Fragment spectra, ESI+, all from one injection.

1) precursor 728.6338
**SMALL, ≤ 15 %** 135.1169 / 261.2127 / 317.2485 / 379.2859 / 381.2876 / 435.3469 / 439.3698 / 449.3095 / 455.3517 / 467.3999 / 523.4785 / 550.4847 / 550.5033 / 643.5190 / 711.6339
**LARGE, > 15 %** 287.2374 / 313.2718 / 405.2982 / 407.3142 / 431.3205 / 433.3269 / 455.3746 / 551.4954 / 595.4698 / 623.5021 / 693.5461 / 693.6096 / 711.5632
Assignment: Low-mass fragments fit 135.1169 C10H15+. Formula: undetermined. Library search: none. tR 476 s.

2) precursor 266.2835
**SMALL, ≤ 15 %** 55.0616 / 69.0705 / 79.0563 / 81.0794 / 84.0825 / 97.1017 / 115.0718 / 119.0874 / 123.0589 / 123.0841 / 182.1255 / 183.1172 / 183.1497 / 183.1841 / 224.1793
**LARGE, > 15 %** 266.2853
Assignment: Best ion formula, uncertain: C18H36N+. Possibly formed in the source. tR 477 s.

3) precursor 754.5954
**SMALL, ≤ 15 %** 311.2375 [C22H31O+] / 311.2608 / 313.2729 [C19H37O3+] / 339.2895 [C21H39O3+] / 439.3787 [C27H51O4+] / 455.3154 [C29H43O4+] / 463.3760 [C29H51O4+] / 467.4097 [C29H55O4+] / 481.3895 [C29H53O5+] / 495.4428 [C31H59O4+] / 509.4248 [C34H55NO2+•] / 523.4716 [C33H63O4+] / 531.4396 [C34H59O4+] / 537.4421 [C32H59NO5+•] / 551.5012 [C35H67O4+] / 565.4803 [C35H65O5+] / 571.4790 / 578.5098 / 579.5228 / 605.5406 / 649.5154 [C43H69O4+] / 719.6031 / 737.5777
**LARGE, > 15 %** 409.3297 [C25H45O4+] / 549.4863 [C35H65O4+] / 563.4982 / 577.5182 [C37H69O4+] / 754.6002 [C47H80NO6+ (precursor)]
Assignment: Best ion formula, uncertain: C47H80NO6+. This scan alone may not settle the call. tR 499 s.

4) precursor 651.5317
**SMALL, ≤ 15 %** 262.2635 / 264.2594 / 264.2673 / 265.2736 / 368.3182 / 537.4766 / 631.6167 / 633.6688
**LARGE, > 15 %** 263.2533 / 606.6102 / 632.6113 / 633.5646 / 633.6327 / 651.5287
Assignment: The ion is C41H72NaO4+. This ion alone may not settle the call. Some main peaks are unassigned, so the spectrum may be mixed. tR 503 s.

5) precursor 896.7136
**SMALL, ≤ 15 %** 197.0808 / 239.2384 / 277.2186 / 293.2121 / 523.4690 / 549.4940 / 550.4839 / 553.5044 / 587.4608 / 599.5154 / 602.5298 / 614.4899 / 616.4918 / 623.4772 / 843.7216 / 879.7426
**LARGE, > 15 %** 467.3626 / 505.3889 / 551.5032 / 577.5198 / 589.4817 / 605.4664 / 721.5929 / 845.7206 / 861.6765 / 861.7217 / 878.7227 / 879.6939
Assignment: Neutral losses: NH3 to 879.6939, H2O + NH3 to 861.6765. Formula: undetermined. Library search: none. tR 507 s.

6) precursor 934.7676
**SMALL, ≤ 15 %** 575.5026 [C37H67O4+] / 589.5090 [C37H67NO4+•] / 597.4866 / 601.5093 [C38H67NO4+•] / 602.5251 / 613.4849 / 615.4954 [C39H67O5+] / 616.4968 / 618.5194 / 619.5178 / 759.6166 [C47H83O7+] / 881.7556 / 883.7287 / 885.7139 [C55H97O8+] / 917.7655
**LARGE, > 15 %** 603.5296 / 617.5112 [C39H69O5+] / 899.7587 [C56H101NO7+•] / 934.7763 [C56H104NO9+ (precursor)]
Assignment: Best ion formula, uncertain: C56H104NO9+. tR 510 s.

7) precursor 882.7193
**SMALL, ≤ 15 %** 552.5067 / 553.5103 / 565.4811 / 577.5176 / 583.4318 [C35H60NaO5+] / 587.4656 / 590.4857 / 597.4851 / 599.5040 / 609.4547 / 609.5016 / 611.4631 [C37H64NaO5+] / 637.5430 [C39H73O6+] / 829.7183
**LARGE, > 15 %** 549.4847 / 551.5002 / 573.4833 / 585.4514 / 591.4956 / 593.5137 / 619.5298 / 847.7336 / 865.6897 [C53H94NaO7+]
Assignment: Best ion formula, uncertain: C53H97NNaO7+. This ion alone may not settle the call. tR 517 s.

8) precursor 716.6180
**SMALL, ≤ 15 %** 313.2584 / 457.3210 / 515.4214 / 516.4043 [C32H54NO4+] / 522.4500 [C32H60NO4+] / 601.4979
**LARGE, > 15 %** 369.3356 [C23H45O3+] / 433.3266 / 457.3409 / 611.5383 [C41H71O3+] / 699.5906 [C45H79O5+]
Assignment: Ion C45H82NO5+, likely [M+NH4]+ of C45H78O5; structure open. Likely class: Glycerolipids. tR 539 s.

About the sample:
Organism or sample type: Homo sapiens
Treatment: vehicle control (untreated)
Material: white adipose tissue
Method: positive ion mode
Data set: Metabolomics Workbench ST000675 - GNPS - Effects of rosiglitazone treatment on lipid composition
